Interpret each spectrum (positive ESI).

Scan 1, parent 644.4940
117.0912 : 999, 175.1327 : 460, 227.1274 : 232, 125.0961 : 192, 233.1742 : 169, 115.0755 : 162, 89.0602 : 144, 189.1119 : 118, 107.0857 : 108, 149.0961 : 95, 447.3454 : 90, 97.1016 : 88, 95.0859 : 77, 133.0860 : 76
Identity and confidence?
By mass alone: 149.0961 C10H13O+, 125.0961 C8H13O+, 117.0912 C6H13O2+, 115.0755 C6H11O2+, 107.0857 C8H11+, 97.1016 C7H13+, 95.0859 C7H11+, 89.0602 C4H9O2+. Elutes at 269 s.

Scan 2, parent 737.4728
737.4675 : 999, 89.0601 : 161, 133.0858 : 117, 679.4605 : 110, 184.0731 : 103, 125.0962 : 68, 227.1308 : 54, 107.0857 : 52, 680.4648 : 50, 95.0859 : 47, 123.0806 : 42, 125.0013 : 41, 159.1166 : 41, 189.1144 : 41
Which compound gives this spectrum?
By mass alone: 159.1166 C12H15+, 125.0962 C8H13O+, 123.0806 C8H11O+, 107.0857 C8H11+, 95.0859 C7H11+, 89.0601 C4H9O2+. Elutes at 291 s.

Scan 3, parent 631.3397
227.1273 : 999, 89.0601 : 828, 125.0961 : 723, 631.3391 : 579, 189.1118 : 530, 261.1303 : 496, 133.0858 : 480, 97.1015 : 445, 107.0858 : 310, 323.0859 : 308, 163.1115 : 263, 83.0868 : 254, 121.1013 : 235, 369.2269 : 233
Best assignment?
By mass alone: 125.0961 C8H13O+, 121.1013 C9H13+, 107.0858 C8H11+, 97.1015 C7H13+, 89.0601 C4H9O2+. Elutes at 291 s.

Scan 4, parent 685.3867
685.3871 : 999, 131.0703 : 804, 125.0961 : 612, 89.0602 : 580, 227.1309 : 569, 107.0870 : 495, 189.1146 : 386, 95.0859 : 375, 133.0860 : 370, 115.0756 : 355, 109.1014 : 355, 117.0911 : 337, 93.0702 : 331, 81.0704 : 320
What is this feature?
By mass alone: 131.0703 C6H11O3+, 125.0961 C8H13O+, 117.0911 C6H13O2+, 115.0756 C6H11O2+, 109.1014 C8H13+, 95.0859 C7H11+, 93.0702 C7H9+, 89.0602 C4H9O2+, 81.0704 C6H9+. Elutes at 297 s.

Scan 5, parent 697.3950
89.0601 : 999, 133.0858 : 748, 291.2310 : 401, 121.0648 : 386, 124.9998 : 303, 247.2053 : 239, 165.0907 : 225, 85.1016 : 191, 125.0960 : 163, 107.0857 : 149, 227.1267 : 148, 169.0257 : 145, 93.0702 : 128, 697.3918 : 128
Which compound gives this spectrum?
By mass alone: 125.0960 C8H13O+, 121.0648 C8H9O+, 107.0857 C8H11+, 93.0702 C7H9+, 89.0601 C4H9O2+, 85.1016 C6H13+. Elutes at 300 s.

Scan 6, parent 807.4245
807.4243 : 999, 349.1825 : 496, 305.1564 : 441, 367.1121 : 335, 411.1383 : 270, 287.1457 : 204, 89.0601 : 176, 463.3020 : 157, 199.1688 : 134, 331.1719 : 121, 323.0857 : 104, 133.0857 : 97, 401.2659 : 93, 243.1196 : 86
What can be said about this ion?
By mass alone: 89.0601 C4H9O2+. Elutes at 301 s.

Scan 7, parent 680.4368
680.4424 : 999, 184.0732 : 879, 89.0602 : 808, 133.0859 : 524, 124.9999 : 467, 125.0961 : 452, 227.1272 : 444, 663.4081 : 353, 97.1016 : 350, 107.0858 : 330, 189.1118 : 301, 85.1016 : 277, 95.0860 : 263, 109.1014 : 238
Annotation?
By mass alone: 125.0961 C8H13O+, 109.1014 C8H13+, 107.0858 C8H11+, 97.1016 C7H13+, 95.0860 C7H11+, 89.0602 C4H9O2+, 85.1016 C6H13+. Elutes at 302 s.

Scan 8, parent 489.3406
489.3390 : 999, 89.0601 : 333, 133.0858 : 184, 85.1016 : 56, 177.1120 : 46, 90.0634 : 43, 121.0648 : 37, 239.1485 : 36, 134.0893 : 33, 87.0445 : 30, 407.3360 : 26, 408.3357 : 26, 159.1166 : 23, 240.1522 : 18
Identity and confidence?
Tentative composition C24H50NaO8+. This ion alone may not settle the call. Elutes at 317 s.
Peak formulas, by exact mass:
- m/z 85.1016 C6H13+
- m/z 87.0445 C4H7O2+
- m/z 89.0601 C4H9O2+
- m/z 121.0648 C8H9O+
- m/z 159.1166 C12H15+
- m/z 177.1120 C8H17O4+
- m/z 239.1485 C10H23O6+
- m/z 407.3360 C22H47O6+
- m/z 489.3390 C24H50NaO8+ (precursor)

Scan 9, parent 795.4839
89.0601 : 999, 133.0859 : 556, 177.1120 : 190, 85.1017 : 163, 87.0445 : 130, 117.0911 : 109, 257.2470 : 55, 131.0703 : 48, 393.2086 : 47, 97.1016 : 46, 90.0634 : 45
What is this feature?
By mass alone: 117.0911 C6H13O2+, 89.0601 C4H9O2+, 87.0445 C4H7O2+, 85.1017 C6H13+. Elutes at 328 s.

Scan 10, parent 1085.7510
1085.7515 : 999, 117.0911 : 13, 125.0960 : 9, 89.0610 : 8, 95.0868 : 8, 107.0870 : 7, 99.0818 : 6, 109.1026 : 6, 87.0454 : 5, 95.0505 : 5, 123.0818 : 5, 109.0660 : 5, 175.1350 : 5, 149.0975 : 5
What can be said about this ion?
Tentative composition C54H110NaO19+. This ion alone may not settle the call. Elutes at 338 s.

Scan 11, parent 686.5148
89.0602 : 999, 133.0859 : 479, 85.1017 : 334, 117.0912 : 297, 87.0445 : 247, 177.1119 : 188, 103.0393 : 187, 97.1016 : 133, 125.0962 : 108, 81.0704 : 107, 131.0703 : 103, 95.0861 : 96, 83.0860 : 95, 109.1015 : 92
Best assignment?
By mass alone: 131.0703 C6H11O3+, 125.0962 C8H13O+, 117.0912 C6H13O2+, 109.1015 C8H13+, 103.0393 C4H7O3+, 97.1016 C7H13+, 95.0861 C7H11+, 89.0602 C4H9O2+, 87.0445 C4H7O2+, 85.1017 C6H13+, 83.0860 C6H11+, 81.0704 C6H9+. Elutes at 345 s.

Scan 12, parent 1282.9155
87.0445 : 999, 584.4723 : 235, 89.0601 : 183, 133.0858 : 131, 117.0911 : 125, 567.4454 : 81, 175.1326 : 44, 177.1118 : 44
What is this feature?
By mass alone: 117.0911 C6H13O2+, 89.0601 C4H9O2+, 87.0445 C4H7O2+. Elutes at 360 s.

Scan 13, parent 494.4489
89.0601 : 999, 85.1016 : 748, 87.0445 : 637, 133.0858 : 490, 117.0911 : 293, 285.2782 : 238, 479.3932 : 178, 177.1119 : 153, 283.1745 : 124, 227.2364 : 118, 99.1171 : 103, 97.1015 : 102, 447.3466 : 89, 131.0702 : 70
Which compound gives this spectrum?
By mass alone: 131.0702 C6H11O3+, 117.0911 C6H13O2+, 99.1171 C7H15+, 97.1015 C7H13+, 89.0601 C4H9O2+, 87.0445 C4H7O2+, 85.1016 C6H13+. Elutes at 368 s.

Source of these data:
Source given for the study: drinking fountain
Acquired on: Q Exactive
Preparation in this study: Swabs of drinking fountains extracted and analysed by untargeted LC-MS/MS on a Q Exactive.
Setting: public drinking fountain
Material: drinking fountain swab
Dataset: Wide MS Course Human Habitat Group 5
